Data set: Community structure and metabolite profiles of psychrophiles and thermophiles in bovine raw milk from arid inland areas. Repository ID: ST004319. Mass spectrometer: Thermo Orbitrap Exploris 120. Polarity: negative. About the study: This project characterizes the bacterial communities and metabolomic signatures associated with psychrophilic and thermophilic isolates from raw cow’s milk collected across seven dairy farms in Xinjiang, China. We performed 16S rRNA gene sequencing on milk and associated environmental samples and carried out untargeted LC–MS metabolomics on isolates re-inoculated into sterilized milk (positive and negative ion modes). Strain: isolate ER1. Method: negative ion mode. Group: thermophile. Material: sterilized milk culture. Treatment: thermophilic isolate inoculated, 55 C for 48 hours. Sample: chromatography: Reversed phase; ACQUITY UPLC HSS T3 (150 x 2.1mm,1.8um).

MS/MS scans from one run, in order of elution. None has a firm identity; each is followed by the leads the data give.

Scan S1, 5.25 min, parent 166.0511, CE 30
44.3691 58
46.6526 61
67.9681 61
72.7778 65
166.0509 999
The ion is C8H8NO3-. A better scan would help confirm this.

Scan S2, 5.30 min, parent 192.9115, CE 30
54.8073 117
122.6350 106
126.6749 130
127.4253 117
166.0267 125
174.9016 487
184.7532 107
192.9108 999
Reads as inorganic or metal-containing ion. A better scan would help confirm this. Confidence 0.78.

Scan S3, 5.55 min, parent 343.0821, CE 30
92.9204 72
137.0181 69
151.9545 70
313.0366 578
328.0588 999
Best ion formula, uncertain: C18H15O7-. Confidence 0.54.
Fragment ions: 313.0366 = C16H9O7- (loss of C2H6); 328.0588 = C17H12O7-•
Candidates for C18H16O7 [M-H]-, with the chance of each: Cirsilineol, COc1cc(-c2cc(=O)c3c(O)c(OC)c(OC)cc3o2)ccc1O, p=0.34; something else, p=0.66
